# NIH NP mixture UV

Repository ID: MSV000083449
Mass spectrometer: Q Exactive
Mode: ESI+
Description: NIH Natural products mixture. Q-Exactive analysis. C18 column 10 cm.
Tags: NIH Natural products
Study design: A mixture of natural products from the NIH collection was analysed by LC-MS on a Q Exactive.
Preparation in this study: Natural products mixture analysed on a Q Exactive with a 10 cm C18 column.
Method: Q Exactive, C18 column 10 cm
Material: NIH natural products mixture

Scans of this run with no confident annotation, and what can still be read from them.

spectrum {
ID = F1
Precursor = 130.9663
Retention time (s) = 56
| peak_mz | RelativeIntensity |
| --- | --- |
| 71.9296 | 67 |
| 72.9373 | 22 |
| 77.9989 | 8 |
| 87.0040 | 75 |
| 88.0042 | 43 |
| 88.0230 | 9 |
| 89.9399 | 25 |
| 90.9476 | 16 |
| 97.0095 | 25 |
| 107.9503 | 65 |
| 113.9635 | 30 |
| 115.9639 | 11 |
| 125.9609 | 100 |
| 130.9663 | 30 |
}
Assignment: Probably not a sample metabolite as such: iron adduct ion, FeC2H5NO2+.

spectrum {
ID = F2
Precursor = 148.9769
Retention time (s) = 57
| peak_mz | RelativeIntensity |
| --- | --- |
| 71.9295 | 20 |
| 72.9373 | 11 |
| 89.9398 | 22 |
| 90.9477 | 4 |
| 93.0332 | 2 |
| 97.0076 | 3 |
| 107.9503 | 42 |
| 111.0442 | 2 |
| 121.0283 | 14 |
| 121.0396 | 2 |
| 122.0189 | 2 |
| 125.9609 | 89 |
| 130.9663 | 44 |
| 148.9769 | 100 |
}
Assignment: Reads as inorganic or metal-containing ion.

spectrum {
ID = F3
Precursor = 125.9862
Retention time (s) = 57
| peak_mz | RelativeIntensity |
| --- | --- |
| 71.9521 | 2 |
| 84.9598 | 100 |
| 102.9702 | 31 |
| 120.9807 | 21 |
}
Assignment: Probably not a sample metabolite as such: calcium adduct ion, CaC3H4NO2+.

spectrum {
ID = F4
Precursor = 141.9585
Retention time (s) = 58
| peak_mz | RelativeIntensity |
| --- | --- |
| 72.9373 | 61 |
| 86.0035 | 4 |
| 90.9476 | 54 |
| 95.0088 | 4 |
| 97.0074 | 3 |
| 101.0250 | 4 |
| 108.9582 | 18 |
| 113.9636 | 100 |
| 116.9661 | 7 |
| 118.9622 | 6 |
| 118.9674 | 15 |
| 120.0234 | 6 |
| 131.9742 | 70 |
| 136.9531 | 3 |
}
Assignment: Reads as inorganic or metal-containing ion.

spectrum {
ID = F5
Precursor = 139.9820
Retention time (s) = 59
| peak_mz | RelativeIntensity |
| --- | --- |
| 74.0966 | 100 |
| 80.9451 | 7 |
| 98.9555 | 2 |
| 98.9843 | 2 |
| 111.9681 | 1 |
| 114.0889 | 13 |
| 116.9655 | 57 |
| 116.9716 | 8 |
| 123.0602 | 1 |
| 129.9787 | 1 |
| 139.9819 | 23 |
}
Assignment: Reads as inorganic or metal-containing ion.

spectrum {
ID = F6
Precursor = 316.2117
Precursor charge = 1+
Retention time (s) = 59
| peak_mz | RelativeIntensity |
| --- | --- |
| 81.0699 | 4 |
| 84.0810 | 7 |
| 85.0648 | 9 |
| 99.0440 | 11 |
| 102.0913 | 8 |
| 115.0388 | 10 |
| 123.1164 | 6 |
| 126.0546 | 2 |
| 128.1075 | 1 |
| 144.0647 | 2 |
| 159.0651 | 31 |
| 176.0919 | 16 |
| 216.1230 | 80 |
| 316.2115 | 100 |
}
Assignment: Main product ions: 216.1230 C10H18NO4+, 176.0919 C7H14NO4+, 159.0651 C7H11O4+. Tentatively COC(=O)CCC(=O)OCCN1C(C)(C)CC(O)CC1(C)C (C16H29NO5, [M+H]+).
Ranked candidates for C16H29NO5 [M+H]+: COC(=O)CCC(=O)OCCN1C(C)(C)CC(O)CC1(C)C, p=0.66 | C=C(CC(=O)OC)OOCCN1C(C)(C)CC(O)CC1(C)C, p=0.06 | COC(=O)CCC(=O)OCCN1C(C)(C)CCC(O)C1(C)C, p=0.03 | none of these, p=0.25

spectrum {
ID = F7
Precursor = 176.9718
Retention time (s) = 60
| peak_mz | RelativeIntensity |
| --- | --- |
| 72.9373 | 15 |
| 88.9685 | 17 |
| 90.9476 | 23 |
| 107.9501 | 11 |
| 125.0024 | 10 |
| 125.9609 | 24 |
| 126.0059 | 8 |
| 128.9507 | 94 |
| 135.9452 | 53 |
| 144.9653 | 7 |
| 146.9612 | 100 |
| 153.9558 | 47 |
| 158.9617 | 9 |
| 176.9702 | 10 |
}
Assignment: Reads as inorganic or metal-containing ion.

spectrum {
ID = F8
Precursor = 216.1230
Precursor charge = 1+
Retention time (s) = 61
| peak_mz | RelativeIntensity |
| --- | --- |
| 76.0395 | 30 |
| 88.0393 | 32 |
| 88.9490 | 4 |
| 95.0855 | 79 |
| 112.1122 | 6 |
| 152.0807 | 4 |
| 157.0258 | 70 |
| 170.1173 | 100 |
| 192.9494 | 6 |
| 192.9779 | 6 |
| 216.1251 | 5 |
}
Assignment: Losses from the precursor: CH2O2 to 170.1173. Assigned ions: 170.1173 C9H16NO2+, 95.0855 C7H11+, 88.0393 C3H6NO2+. C10H18NO4+; most likely C10H17NO4 as [M+H]+. No structure assigned. Likely class: Carboxylic acids and derivatives.
Ranked candidates for C10H17NO4 [M+H]+: 1-hydroxyoct-5-enoylglycine, CCC=CCCC(NCC(=O)O)C(=O)O, p=0.11 | 1-hydroxyoct-3-enoylglycine, CCCCC=CC(NCC(=O)O)C(=O)O, p=0.08 | 1-hydroxyoct-6-enoylglycine, CC=CCCCC(NCC(=O)O)C(=O)O, p=0.06 | 1-hydroxyoct-7-enoylglycine, C=CCCCCC(NCC(=O)O)C(=O)O, p=0.06 | none of these, p=0.69

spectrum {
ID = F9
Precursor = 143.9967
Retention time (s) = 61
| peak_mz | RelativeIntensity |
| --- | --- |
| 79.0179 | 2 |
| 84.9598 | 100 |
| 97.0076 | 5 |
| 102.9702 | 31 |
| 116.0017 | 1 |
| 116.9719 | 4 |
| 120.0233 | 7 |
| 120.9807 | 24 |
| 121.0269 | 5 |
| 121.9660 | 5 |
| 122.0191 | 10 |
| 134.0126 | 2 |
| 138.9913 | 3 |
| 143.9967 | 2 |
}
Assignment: Reads as inorganic or metal-containing ion.

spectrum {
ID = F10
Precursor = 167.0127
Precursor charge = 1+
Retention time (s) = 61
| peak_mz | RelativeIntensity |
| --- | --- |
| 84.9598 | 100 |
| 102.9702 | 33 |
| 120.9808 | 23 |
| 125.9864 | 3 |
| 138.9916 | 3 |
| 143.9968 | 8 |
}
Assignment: Reads as inorganic or metal-containing ion.

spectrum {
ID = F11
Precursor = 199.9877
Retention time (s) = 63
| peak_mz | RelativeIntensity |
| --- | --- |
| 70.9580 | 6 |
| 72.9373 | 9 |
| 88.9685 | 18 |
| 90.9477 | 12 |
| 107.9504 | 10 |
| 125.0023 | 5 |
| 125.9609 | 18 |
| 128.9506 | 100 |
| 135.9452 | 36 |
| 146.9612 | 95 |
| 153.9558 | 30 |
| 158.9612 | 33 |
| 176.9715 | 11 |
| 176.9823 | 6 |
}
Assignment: Reads as inorganic or metal-containing ion.

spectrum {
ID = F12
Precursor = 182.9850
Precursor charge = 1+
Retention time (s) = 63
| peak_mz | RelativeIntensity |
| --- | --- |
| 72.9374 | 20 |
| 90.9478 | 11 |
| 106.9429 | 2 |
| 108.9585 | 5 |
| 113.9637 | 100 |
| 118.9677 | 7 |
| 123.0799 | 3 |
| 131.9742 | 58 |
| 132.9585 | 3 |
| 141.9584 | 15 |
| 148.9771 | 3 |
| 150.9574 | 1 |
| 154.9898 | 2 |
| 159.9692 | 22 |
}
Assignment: Reads as inorganic or metal-containing ion.

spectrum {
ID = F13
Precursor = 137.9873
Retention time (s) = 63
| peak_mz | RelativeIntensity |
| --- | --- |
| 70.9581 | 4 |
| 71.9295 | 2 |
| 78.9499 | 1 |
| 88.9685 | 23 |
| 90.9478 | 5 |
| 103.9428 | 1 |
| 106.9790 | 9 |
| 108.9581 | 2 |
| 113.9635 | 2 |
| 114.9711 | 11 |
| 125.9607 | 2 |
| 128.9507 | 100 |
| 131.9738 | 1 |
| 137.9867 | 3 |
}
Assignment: Reads as inorganic or metal-containing ion.

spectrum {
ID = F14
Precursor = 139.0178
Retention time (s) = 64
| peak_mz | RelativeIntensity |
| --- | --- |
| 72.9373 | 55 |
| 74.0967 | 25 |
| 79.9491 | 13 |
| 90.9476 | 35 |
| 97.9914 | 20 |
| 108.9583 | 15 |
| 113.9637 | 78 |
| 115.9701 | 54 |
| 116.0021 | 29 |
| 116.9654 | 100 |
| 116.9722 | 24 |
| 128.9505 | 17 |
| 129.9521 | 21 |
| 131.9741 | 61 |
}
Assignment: Formula: undetermined. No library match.

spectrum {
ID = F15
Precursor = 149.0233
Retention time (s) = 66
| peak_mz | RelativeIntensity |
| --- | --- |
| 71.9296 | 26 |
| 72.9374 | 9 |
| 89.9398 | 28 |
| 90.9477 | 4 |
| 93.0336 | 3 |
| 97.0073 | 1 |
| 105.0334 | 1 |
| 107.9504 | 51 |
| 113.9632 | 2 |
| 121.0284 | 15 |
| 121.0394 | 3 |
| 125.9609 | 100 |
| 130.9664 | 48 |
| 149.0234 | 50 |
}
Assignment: Reads as inorganic or metal-containing ion.
